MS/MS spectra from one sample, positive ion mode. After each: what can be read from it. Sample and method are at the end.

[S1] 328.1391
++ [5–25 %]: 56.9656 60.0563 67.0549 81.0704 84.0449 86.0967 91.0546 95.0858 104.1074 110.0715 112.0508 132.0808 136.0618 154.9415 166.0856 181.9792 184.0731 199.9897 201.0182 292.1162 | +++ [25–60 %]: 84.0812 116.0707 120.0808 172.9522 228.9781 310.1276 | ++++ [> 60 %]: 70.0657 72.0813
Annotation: Tentative composition C15H22NO7+. RT 38 s.

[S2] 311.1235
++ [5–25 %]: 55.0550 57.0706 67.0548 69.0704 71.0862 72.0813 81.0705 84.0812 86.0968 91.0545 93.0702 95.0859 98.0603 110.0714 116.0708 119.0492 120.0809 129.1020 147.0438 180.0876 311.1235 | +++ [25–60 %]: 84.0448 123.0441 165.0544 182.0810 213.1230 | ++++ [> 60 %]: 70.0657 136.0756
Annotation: Losses from the precursor: C5H7NO3 to 182.0810. Fragments: 182.0810 C9H12NO3+, 136.0756 C8H10NO+, 70.0657 C4H8N+. [M+H]+ of C14H18N2O6; a weak lead is alpha-Glutamyl-Tyrosine, NC(CCC(=O)O)C(=O)NC(Cc1ccc(O)cc1)C(=O)O or something close to it. RT 39 s.
Candidates for C14H18N2O6 [M+H]+, with the chance of each: Glutamyltyrosine, NC(CCC(=O)NC(Cc1ccc(O)cc1)C(=O)O)C(=O)O: 25%; alpha-Glutamyl-Tyrosine, NC(CCC(=O)O)C(=O)NC(Cc1ccc(O)cc1)C(=O)O: 6%; not listed: 69%

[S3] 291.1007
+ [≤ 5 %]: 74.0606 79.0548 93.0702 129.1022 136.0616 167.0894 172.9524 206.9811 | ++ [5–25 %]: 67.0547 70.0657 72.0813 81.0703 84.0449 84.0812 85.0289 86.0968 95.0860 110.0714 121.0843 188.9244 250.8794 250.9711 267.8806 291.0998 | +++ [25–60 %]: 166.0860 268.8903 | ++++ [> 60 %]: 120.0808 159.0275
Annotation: Small ions: 120.0808 C8H10N+, 86.0968 C5H12N+, 84.0812 C5H10N+, 72.0813 C4H10N+, 70.0657 C4H8N+. RT 39 s.

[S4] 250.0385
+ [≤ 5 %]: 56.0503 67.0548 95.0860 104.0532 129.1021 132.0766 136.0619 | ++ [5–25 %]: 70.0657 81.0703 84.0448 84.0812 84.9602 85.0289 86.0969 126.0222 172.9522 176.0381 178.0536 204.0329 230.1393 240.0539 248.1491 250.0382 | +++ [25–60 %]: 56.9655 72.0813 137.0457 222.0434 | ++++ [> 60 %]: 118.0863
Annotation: Losses from the precursor: CO to 222.0434. Small ions: 85.0289 C4H5O2+, 84.0812 C5H10N+, 84.0448 C4H6NO+, 72.0813 C4H10N+, 70.0657 C4H8N+. RT 40 s.

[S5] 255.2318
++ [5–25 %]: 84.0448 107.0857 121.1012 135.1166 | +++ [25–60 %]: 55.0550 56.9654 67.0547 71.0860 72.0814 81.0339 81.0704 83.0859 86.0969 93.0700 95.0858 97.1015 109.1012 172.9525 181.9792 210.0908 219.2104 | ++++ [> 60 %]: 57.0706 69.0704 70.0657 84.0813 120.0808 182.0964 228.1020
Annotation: Losses from the precursor: 2 H2O to 219.2104. Small ions: 95.0858 C7H11+, 83.0859 C6H11+, 69.0704 C5H9+, 57.0706 C4H9+, 55.0550 C4H7+. RT 40 s.

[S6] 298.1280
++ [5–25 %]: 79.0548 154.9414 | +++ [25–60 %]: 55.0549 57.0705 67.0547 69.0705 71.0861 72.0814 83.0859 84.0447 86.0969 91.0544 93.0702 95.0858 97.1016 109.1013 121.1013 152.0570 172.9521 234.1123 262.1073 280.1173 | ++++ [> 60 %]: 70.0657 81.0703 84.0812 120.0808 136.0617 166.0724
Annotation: Losses from the precursor: H2O to 280.1173, 2 H2O to 262.1073, CH2O2 + H2O to 234.1123. Likely formula C14H19NO6 ([M+H]+, ion C14H20NO6+). This scan alone may not settle the call. RT 40 s.

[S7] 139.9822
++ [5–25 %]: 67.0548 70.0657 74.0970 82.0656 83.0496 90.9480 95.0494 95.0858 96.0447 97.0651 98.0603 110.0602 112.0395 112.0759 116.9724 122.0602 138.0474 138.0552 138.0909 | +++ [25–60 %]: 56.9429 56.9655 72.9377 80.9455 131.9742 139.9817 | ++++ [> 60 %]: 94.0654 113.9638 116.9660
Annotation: Reads as inorganic or metal-containing ion. This scan alone may not settle the call. RT 40 s.

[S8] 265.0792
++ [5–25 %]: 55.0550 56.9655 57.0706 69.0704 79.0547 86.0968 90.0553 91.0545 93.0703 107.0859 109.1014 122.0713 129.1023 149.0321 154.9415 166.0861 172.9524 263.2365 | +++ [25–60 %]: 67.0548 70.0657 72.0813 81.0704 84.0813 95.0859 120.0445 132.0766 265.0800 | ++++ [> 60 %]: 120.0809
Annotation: Tentative composition C10H14N2NaO5+. This spectrum alone may not be enough to confirm it. RT 40 s.
Candidates for C10H14N2O5 [M+Na]+, with the chance of each: Thymidine, Cc1cn(C2CC(O)C(CO)O2)c(=O)[nH]c1=O: 28%; not listed: 72%

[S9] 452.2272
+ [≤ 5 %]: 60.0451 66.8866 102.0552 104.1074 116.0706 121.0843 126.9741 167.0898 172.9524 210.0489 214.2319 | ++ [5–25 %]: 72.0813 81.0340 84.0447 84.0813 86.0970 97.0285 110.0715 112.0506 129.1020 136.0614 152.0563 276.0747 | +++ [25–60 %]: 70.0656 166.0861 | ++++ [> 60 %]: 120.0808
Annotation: Small ions: 120.0808 C8H10N+, 110.0715 C5H8N3+, 84.0813 C5H10N+, 84.0447 C4H6NO+, 70.0656 C4H8N+. RT 41 s.

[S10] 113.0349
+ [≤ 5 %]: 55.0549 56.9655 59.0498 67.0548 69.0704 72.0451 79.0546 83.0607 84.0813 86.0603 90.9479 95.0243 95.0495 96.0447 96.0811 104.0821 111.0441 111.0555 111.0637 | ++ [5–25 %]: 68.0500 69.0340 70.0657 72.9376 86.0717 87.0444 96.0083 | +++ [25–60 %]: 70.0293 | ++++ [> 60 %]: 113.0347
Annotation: Losses from the precursor: NH3 to 96.0083, H2O to 95.0243, HNCO to 70.0293. Fragment formulas: 96.0083 C4H2NO2+, 70.0293 C3H4NO+. Tentatively Uracil, O=c1cc[nH]c(=O)[nH]1 (C4H4N2O2, [M+H]+). RT 41 s.

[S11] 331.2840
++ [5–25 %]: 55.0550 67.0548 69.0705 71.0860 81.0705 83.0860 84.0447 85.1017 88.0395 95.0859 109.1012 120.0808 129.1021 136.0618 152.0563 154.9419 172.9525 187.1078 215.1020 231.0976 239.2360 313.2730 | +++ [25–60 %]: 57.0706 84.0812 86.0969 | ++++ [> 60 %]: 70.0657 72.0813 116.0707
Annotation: Small ions: 116.0707 C5H10NO2+, 86.0969 C5H12N+, 72.0813 C4H10N+, 70.0657 C4H8N+, 57.0706 C4H9+. RT 41 s.

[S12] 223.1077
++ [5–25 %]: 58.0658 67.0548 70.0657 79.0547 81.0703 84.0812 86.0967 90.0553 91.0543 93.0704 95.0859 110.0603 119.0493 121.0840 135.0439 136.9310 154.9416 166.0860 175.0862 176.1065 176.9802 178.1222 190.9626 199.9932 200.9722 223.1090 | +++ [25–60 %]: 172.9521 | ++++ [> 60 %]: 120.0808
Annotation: [M+H]+ of C11H14N2O3; a weak lead is Glycyl-phenylalanine, NCC(=O)NC(Cc1ccccc1)C(=O)O or something close to it. Class: Carboxylic acids and derivatives. RT 42 s.
Candidates for C11H14N2O3 [M+H]+, with the chance of each: Glycyl-phenylalanine, NCC(=O)NC(Cc1ccccc1)C(=O)O: 52%; not listed: 48%

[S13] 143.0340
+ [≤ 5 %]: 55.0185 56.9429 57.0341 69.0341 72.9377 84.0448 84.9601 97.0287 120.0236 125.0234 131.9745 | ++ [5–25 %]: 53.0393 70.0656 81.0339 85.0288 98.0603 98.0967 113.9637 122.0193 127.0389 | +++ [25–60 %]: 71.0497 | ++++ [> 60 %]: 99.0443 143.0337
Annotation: Losses from the precursor: CO2 to 99.0443. Small ions: 99.0443 C5H7O2+, 85.0288 C4H5O2+, 81.0339 C5H5O+, 71.0497 C4H7O+, 53.0393 C4H5+. RT 42 s.

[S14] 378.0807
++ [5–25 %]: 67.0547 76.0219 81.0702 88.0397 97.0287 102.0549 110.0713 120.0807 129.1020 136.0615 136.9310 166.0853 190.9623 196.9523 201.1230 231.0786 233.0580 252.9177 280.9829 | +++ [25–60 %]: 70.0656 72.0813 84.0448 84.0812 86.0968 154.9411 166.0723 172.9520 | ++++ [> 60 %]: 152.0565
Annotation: Tentative composition C11H17N5O8P+. RT 43 s.
Candidates for C11H16N5O8P [M+H]+, with the chance of each: COP(=O)(O)OCC1OC(n2cnc3c(=O)[nH]c(N)nc32)C(O)C1O: 8%; COP(=O)(O)OC1C(CO)OC(n2cnc3c(=O)[nH]c(N)nc32)C1O: 4%; not listed: 88%

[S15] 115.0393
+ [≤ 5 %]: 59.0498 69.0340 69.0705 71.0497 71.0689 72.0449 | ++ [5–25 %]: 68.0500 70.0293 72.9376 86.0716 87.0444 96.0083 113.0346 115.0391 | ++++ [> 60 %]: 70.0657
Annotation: Small ions: 87.0444 C4H7O2+, 70.0293 C3H4NO+. RT 43 s.

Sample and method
Organism: Mus musculus
Instrument: Q Exactive Plus
Run details: health: acute Chagas disease; method: C8 column, positive mode, Q Exactive Plus; treatment: infected, vehicle (water); time: 17 days after infection; strain: C3H/HeJ; material: oesophagus
Data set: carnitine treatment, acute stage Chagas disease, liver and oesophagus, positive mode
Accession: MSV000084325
